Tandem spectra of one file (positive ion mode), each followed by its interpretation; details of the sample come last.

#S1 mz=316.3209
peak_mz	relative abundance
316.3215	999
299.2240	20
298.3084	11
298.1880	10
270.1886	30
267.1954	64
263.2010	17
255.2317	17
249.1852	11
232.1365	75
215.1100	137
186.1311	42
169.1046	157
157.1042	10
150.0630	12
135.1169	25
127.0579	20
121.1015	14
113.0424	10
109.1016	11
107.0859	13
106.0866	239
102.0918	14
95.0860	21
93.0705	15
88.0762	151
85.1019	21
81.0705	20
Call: Composition C19H42NO2+; not identified further. It comes off at 594 s.

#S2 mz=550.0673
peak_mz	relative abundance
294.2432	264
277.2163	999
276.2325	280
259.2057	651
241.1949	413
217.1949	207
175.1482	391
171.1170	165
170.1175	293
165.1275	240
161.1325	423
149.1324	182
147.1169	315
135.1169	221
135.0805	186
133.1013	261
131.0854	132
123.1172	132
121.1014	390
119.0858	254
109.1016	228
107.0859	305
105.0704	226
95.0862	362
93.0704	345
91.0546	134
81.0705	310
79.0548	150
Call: Fragments with one fitting formula: 171.1170 C13H15+, 165.1275 C11H17O+, 161.1325 C12H17+, 147.1169 C11H15+, 135.1169 C10H15+, 135.0805 C9H11O+, 133.1013 C10H13+, 123.1172 C9H15+, 119.0858 C9H11+, 109.1016 C8H13+, 107.0859 C8H11+, 105.0704 C8H9+, 95.0862 C7H11+, 93.0704 C7H9+, 91.0546 C7H7+, 81.0705 C6H9+, 79.0548 C6H7+. It comes off at 594 s.

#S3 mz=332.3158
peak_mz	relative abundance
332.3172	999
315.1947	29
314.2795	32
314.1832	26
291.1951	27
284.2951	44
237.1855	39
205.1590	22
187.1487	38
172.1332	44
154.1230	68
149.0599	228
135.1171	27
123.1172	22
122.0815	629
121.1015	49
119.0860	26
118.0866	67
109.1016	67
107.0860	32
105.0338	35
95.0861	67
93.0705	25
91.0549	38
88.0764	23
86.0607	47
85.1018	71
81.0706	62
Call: Best ion formula, uncertain: C19H42NO3+. A better scan would help confirm this. It comes off at 596 s.
Peaks: 81.0706: C6H9+; 85.1018: C6H13+; 86.0607: C4H8NO+; 91.0549: C7H7+; 93.0705: C7H9+; 95.0861: C7H11+; 107.0860: C8H11+; 109.1016: C8H13+; 118.0866: C5H12NO2+; 119.0860: C9H11+; 122.0815: C4H12NO3+; 135.1171: C10H15+; 154.1230: C9H16NO+; 172.1332: C9H18NO2+; 284.2951: C18H38NO+ (loss of CH4O2); 332.3172: C19H42NO3+ (precursor)

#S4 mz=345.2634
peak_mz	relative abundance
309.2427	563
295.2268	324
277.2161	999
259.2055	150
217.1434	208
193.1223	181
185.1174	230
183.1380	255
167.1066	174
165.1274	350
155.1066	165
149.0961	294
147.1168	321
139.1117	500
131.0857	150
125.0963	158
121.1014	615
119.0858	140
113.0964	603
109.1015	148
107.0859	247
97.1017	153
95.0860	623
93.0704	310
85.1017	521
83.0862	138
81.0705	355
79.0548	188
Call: A weak lead: FA 18:1;O3 methyl ester, C19H36O5, [M+H]+. It comes off at 598 s.
Peaks: 79.0548: C6H7+; 81.0705: C6H9+; 83.0862: C6H11+; 85.1017: C6H13+; 93.0704: C7H9+; 95.0860: C7H11+; 97.1017: C7H13+; 107.0859: C8H11+; 109.1015: C8H13+; 113.0964: C7H13O+; 119.0858: C9H11+; 125.0963: C8H13O+; 131.0857: C10H11+; 139.1117: C9H15O+; 147.1168: C11H15+; 149.0961: C10H13O+; 155.1066: C9H15O2+; 165.1274: C11H17O+; 167.1066: C10H15O2+; 183.1380: C11H19O2+; 185.1174: C10H17O3+; 217.1434: C11H21O4+; 259.2055: C18H27O+ (loss of CH10O4); 277.2161: C18H29O2+ (loss of CH8O3); 295.2268: C18H31O3+ (loss of CH6O2); 309.2427: C19H33O3+ (loss of 2 H2O)

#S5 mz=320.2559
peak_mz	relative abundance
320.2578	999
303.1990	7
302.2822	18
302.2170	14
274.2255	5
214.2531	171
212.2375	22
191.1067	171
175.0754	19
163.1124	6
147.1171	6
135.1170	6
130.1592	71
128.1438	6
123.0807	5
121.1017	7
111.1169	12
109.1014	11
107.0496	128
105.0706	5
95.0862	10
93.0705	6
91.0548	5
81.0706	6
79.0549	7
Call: Best ion formula, uncertain: C18H35NNaO2+. This ion alone may not settle the call. It comes off at 600 s.
Peaks: 95.0862: C7H11+; 107.0496: C7H7O+; 109.1014: C8H13+; 111.1169: C8H15+; 130.1592: C8H20N+; 212.2375: C14H30N+; 214.2531: C14H32N+; 320.2578: C18H35NNaO2+ (precursor)

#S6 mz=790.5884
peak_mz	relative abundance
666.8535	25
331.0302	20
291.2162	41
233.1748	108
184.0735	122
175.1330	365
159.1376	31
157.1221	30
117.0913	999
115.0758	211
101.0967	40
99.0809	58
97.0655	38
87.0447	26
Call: [M+NH4]+ of C39H80O14, probably CC(O)COC(C)COC(C)COC(C)COC(C)COC(C)COC(C)COC(C)COC(C)COC(C)COC(C)COC(C)COC(C)CO. It comes off at 602 s.
Ranked candidates for C39H80O14 [M+NH4]+: CC(O)COC(C)COC(C)COC(C)COC(C)COC(C)COC(C)COC(C)COC(C)COC(C)COC(C)COC(C)COC(C)CO: 0.75; not listed: 0.25
Peaks: 99.0809: C6H11O+; 101.0967: C6H13O+; 115.0758: C6H11O2+; 117.0913: C6H13O2+; 175.1330: C9H19O3+; 184.0735: C9H12O4+•; 233.1748: C12H25O4+

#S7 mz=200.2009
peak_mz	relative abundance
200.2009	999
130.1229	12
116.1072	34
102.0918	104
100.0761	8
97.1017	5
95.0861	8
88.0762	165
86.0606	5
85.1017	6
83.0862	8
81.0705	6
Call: [M+H]+ of C12H25NO; probably Dodecanamide, CCCCCCCCCCCC(N)=O or a near isomer. It comes off at 603 s.
Ranked candidates for C12H25NO [M+H]+: Dodecanamide, CCCCCCCCCCCC(N)=O: 0.82; not listed: 0.18
Peaks: 83.0862: C6H11+; 88.0762: C4H10NO+; 95.0861: C7H11+; 100.0761: C5H10NO+; 102.0918: C5H12NO+ (loss of C7H14); 116.1072: C6H14NO+ (loss of C6H12); 130.1229: C7H16NO+ (loss of C5H10); 200.2009: C12H26NO+ (precursor)

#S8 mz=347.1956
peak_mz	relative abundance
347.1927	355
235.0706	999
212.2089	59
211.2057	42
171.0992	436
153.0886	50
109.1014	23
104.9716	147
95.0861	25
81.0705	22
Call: Best ion formula, uncertain: C15H33NaO5P+. It comes off at 603 s.
Peaks: 104.9716: H3NaO3P+; 153.0886: C7H14NaO2+; 211.2057: C14H27O+; 235.0706: C7H17NaO5P+; 347.1927: C15H33NaO5P+ (precursor)

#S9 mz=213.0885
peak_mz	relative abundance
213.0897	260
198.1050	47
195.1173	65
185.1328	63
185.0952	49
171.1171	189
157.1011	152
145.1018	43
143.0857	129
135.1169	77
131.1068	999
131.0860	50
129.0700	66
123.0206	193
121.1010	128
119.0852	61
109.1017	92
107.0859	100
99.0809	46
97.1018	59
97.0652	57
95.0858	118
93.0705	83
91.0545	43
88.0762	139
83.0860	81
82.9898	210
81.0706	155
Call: Fragments with one fitting formula: 143.0857 C11H11+, 131.1068 C7H15O2+, 131.0860 C10H11+, 129.0700 C10H9+, 109.1017 C8H13+, 107.0859 C8H11+, 97.0652 C6H9O+, 95.0858 C7H11+, 93.0705 C7H9+, 88.0762 C4H10NO+, 83.0860 C6H11+. It comes off at 604 s.

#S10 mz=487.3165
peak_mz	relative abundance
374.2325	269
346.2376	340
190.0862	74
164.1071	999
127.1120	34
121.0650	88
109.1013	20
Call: Best ion formula, uncertain: C28H43N2O5+. It comes off at 605 s.
Peaks: 121.0650: C8H9O+; 164.1071: C10H14NO+; 190.0862: C11H12NO2+

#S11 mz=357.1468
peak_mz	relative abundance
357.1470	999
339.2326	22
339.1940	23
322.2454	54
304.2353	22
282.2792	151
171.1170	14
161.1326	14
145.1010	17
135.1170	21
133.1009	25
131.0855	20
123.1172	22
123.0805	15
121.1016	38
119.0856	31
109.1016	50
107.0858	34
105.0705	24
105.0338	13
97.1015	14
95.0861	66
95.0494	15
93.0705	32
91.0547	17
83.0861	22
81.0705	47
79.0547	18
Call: Fragments with one fitting formula: 171.1170 C13H15+, 161.1326 C12H17+, 135.1170 C10H15+, 131.0855 C10H11+, 123.1172 C9H15+, 123.0805 C8H11O+, 119.0856 C9H11+, 109.1016 C8H13+, 107.0858 C8H11+, 105.0705 C8H9+, 97.1015 C7H13+, 95.0861 C7H11+, 95.0494 C6H7O+, 93.0705 C7H9+, 91.0547 C7H7+, 83.0861 C6H11+, 81.0705 C6H9+, 79.0547 C6H7+. It comes off at 607 s.

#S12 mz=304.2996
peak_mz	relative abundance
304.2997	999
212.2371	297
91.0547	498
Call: [M]+ of C21H38N: Benzododecinium, CCCCCCCCCCCC[N+](C)(C)Cc1ccccc1, or an isomer much like it. Likely class: Benzene and substituted derivatives. It comes off at 608 s.
Ranked candidates for C21H38N [M]+: Benzododecinium, CCCCCCCCCCCC[N+](C)(C)Cc1ccccc1: 0.97; not listed: 0.03
Peaks: 91.0547: C7H7+; 212.2371: C14H30N+ (loss of C7H8); 304.2997: C21H38N+ (precursor)

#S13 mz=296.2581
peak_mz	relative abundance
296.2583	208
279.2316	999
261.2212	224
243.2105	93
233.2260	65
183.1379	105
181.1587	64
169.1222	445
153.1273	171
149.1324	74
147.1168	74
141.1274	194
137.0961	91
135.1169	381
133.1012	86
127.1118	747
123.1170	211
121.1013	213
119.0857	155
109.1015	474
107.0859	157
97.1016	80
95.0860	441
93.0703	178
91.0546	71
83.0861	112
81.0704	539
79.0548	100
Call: Composition C18H34NO2+; not identified further. It comes off at 608 s.
Peaks: 79.0548: C6H7+; 81.0704: C6H9+; 83.0861: C6H11+; 91.0546: C7H7+; 93.0703: C7H9+; 95.0860: C7H11+; 97.1016: C7H13+; 107.0859: C8H11+; 109.1015: C8H13+; 119.0857: C9H11+; 123.1170: C9H15+; 127.1118: C8H15O+; 133.1012: C10H13+; 135.1169: C10H15+; 137.0961: C9H13O+; 141.1274: C9H17O+; 147.1168: C11H15+; 149.1324: C11H17+; 153.1273: C10H17O+; 169.1222: C10H17O2+; 181.1587: C12H21O+; 183.1379: C11H19O2+; 243.2105: C18H27+ (loss of 2 H2O + NH3); 261.2212: C18H29O+ (loss of H2O + NH3); 296.2583: C18H34NO2+ (precursor)

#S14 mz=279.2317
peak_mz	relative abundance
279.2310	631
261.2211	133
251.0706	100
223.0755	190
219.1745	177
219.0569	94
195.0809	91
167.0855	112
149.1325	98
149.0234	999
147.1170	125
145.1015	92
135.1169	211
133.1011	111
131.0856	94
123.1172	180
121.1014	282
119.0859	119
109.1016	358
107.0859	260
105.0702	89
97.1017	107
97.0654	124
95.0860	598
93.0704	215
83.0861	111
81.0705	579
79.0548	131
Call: Composition C18H31O2+; not identified further. It comes off at 608 s.
Peaks: 79.0548: C6H7+; 81.0705: C6H9+; 83.0861: C6H11+; 93.0704: C7H9+; 95.0860: C7H11+; 97.0654: C6H9O+; 97.1017: C7H13+; 105.0702: C8H9+; 107.0859: C8H11+; 109.1016: C8H13+; 119.0859: C9H11+; 123.1172: C9H15+; 131.0856: C10H11+; 133.1011: C10H13+; 135.1169: C10H15+; 145.1015: C11H13+; 147.1170: C11H15+; 149.1325: C11H17+; 219.1745: C15H23O+ (loss of C3H8O); 261.2211: C18H29O+ (loss of H2O); 279.2310: C18H31O2+ (precursor)

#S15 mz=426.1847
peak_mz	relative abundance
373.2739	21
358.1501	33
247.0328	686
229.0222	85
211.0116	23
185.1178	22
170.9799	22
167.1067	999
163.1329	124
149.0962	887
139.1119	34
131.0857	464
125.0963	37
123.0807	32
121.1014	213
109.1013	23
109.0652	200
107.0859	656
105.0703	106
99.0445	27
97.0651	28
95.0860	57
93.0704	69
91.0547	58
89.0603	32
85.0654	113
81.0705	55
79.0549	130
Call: Ion C18H37BrNO5+, likely [M+NH4]+ of C18H33BrO5; structure open. It comes off at 610 s.
Peaks: 79.0549: C6H7+; 81.0705: C6H9+; 85.0654: C5H9O+; 91.0547: C7H7+; 93.0704: C7H9+; 95.0860: C7H11+; 105.0703: C8H9+; 107.0859: C8H11+; 109.0652: C7H9O+; 131.0857: C10H11+; 149.0962: C10H13O+; 163.1329: C8H19O3+; 167.1067: C10H15O2+; 229.0222: C10H14BrO+

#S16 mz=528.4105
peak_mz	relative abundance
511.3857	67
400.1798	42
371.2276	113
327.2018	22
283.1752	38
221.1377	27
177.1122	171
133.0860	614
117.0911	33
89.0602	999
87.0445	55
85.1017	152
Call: Tentatively CCCCCCCCCCOCCOCCOCCOCCOCCOCCOCCOCCO or a related isomer (C26H54O9, [M+NH4]+). It comes off at 611 s.
Ranked candidates for C26H54O9 [M+NH4]+: CCCCCCCCCCOCCOCCOCCOCCOCCOCCOCCOCCO: 0.69; not listed: 0.31
Peaks: 85.1017: C6H13+; 87.0445: C4H7O2+; 89.0602: C4H9O2+; 133.0860: C6H13O3+; 177.1122: C8H17O4+; 371.2276: C16H35O9+; 511.3857: C26H55O9+ (loss of NH3)

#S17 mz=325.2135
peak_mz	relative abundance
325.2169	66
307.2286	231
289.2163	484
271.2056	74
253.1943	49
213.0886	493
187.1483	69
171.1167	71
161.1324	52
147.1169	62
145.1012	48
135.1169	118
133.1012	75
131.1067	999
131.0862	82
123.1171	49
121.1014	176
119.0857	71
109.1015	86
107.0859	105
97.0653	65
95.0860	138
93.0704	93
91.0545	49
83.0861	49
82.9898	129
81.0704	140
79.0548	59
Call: Best ion formula, uncertain: C15H34O5P+. A better scan would help confirm this. It comes off at 613 s.
Peaks: 79.0548: C6H7+; 81.0704: C6H9+; 82.9898: H4O3P+; 83.0861: C6H11+; 91.0545: C7H7+; 93.0704: C7H9+; 95.0860: C7H11+; 97.0653: C6H9O+; 107.0859: C8H11+; 109.1015: C8H13+; 119.0857: C9H11+; 123.1171: C9H15+; 131.0862: C10H11+; 131.1067: C7H15O2+; 133.1012: C10H13+; 135.1169: C10H15+; 145.1012: C11H13+; 147.1169: C11H15+; 161.1324: C12H17+; 171.1167: C13H15+; 187.1483: C14H19+; 213.0886: C7H18O5P+; 253.1943: C12H30O3P+ (loss of C3H4O2); 325.2169: C15H34O5P+ (precursor)

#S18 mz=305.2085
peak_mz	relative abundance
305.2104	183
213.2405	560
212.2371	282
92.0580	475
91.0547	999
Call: Composition C17H30NaO3+; not identified further. This ion alone may not settle the call. It comes off at 613 s.

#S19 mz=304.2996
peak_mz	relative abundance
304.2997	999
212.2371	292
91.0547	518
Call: [M]+ of C21H38N: Benzododecinium, CCCCCCCCCCCC[N+](C)(C)Cc1ccccc1, or an isomer much like it. It comes off at 614 s.
Ranked candidates for C21H38N [M]+: Benzododecinium, CCCCCCCCCCCC[N+](C)(C)Cc1ccccc1: 0.97; not listed: 0.03
Peaks: 91.0547: C7H7+; 212.2371: C14H30N+ (loss of C7H8); 304.2997: C21H38N+ (precursor)

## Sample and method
Source given for the study: environmental samples
Mass spectrometer: Q Exactive
Preparation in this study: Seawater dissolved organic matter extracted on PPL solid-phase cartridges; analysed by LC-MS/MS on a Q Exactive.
Setting: coastal survey (MBHUI)
Material: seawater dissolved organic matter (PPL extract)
Extract: PPL solid phase extraction
Dataset: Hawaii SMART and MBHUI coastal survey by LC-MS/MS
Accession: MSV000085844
